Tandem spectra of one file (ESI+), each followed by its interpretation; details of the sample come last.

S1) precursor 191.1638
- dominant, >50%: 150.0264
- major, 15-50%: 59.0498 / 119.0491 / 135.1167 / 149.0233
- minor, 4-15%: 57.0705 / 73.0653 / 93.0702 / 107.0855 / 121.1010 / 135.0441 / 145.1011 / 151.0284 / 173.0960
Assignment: Tentative composition C10H23O3+. Much of the strong signal is not assigned to this ion. RT = 544 s

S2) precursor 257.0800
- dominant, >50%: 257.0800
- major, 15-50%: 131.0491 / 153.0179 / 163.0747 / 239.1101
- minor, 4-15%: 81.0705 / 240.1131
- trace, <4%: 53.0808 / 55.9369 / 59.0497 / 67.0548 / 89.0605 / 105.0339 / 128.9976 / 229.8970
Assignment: Likely Pinocembrin, O=C1CC(c2ccccc2)Oc2cc(O)cc(O)c21 (C15H12O4, [M+H]+). Likely class: Flavonoids. RT = 545 s.
Chance of each structure for C15H12O4 [M+H]+: 0.77 Pinocembrin, O=C1CC(c2ccccc2)Oc2cc(O)cc(O)c21 | 0.06 Pinocembrin chalcone, O=C(C=Cc1ccccc1)c1c(O)cc(O)cc1O | 0.17 something else
Assigned peaks: 59.0497 C3H7O+ | 67.0548 C5H7+ | 105.0339 C7H5O+ benzoyl | 131.0491 C9H7O+ | 153.0179 C7H5O4+ | 257.0800 C15H13O4+ (precursor)

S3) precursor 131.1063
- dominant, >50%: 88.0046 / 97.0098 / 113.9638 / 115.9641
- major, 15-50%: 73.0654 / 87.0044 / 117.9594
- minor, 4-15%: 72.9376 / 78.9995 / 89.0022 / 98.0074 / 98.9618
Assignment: Ion C7H15O2+, likely [M+H]+ of C7H14O2; structure open. Much of the strong signal is not assigned to this ion. RT = 545 s

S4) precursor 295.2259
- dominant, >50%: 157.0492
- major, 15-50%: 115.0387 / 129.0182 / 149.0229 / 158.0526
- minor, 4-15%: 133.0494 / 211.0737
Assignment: The ion is C18H31O3+. This scan alone may not settle the call. Much of the strong signal is not assigned to this ion. RT = 546 s

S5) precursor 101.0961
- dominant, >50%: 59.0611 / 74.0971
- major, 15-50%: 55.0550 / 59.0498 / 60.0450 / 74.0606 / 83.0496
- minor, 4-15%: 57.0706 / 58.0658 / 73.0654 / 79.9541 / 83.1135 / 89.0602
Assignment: Ion C6H13O+, likely [M+H]+ of C6H12O; structure open. Much of the strong signal is not assigned to this ion. RT = 546 s

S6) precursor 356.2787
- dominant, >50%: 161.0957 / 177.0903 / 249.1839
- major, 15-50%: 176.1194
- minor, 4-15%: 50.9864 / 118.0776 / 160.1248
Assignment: Tentative composition C20H38NO4+. RT = 547 s.
Assigned peaks: 161.0957 C11H13O+ | 176.1194 C12H16O+• | 177.0903 C11H13O2+

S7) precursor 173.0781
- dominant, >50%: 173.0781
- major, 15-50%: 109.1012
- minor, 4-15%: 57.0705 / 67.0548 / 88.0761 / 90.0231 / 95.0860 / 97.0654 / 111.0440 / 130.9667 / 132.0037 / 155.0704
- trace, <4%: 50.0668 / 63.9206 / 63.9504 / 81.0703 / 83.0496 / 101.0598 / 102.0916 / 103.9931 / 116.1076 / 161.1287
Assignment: Ion C6H14NaO4+, likely [M+Na]+ of C6H14O4; structure open. RT = 547 s

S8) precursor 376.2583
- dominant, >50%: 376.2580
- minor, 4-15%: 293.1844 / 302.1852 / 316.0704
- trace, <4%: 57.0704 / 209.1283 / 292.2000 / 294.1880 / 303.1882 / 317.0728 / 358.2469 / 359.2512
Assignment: Tentatively CC(C)(C)C(=O)Nc1cc(NC(=O)C(C)(C)C)cc(NC(=O)C(C)(C)C)c1 (C21H33N3O3, [M+H]+). RT = 548 s.
Chance of each structure for C21H33N3O3 [M+H]+: 0.53 CC(C)(C)C(=O)Nc1cc(NC(=O)C(C)(C)C)cc(NC(=O)C(C)(C)C)c1 | 0.04 CC(C)CC(=O)Nc1cc(NC(=O)C(C)(C)C)cc(NC(=O)C(C)(C)C)c1 | 0.43 something else
Assigned peaks: 57.0704 C4H9+ | 209.1283 C11H17N2O2+ | 292.2000 C16H26N3O2+ (C5H8O lost) | 293.1844 C16H25N2O3+ (C5H9N lost) | 302.1852 C17H24N3O2+ (C4H10O lost) | 358.2469 C21H32N3O2+ (H2O lost) | 376.2580 C21H34N3O3+ (precursor)

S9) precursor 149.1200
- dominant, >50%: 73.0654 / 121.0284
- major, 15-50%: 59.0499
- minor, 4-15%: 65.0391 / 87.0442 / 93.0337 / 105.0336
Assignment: Unknown. RT = 550 s

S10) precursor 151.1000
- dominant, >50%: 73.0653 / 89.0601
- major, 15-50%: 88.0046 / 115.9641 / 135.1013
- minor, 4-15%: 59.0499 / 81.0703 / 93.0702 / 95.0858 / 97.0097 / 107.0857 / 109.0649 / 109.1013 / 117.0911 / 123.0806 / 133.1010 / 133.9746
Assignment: Low-mass fragments fit 109.1013 C8H13+, 107.0857 C8H11+, 93.0702 C7H9+, 81.0703 C6H9+. RT = 550 s

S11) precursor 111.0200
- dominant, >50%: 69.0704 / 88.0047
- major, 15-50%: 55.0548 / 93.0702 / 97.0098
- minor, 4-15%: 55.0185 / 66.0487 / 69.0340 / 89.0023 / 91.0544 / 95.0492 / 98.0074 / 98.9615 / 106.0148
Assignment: Unknown. RT = 551 s

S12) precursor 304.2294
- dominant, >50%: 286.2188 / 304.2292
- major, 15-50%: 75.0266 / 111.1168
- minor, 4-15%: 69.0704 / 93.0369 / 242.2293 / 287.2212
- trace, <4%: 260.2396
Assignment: Mass differences fit H2O to 286.2188. Ranked ion formulas (unconfirmed): C16H34NO2S+, score 0.55. Top candidate: [M+H]+ of C16H33NO2S. Assuming C16H34NO2S+: main product ions: 286.2188 C16H32NOS+, 260.2396 C15H34NS+, 111.1168 C8H15+, 93.0369 C3H9OS+, 75.0266 C3H7S+, 69.0704 C5H9+. RT = 553 s

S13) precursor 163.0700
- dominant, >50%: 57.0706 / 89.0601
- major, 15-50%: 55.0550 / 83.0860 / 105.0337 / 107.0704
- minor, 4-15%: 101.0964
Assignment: Low-mass fragments fit 107.0704 C4H11O3+, 89.0601 C4H9O2+. Often a marker: 89.0601 (polyethylene glycol unit); isomers are possible. RT = 554 s

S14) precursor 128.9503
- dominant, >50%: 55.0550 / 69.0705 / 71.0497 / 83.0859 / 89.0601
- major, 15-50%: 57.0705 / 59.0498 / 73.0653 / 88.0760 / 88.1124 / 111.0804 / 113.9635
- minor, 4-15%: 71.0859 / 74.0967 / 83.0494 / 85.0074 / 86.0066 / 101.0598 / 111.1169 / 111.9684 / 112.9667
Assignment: Unassigned. RT = 554 s

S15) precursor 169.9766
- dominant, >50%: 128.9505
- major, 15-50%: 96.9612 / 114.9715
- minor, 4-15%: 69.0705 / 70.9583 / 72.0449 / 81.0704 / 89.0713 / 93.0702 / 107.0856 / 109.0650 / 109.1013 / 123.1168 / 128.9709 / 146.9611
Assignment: Likely iron adduct ion: FeC4H6N2O2+. RT = 554 s

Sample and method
The study covers: Bacteria, Fungi
Instrument: Q Exactive Plus
This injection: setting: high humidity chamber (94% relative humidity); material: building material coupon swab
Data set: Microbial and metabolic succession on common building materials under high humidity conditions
Tags: metabolomics, built environment
Repository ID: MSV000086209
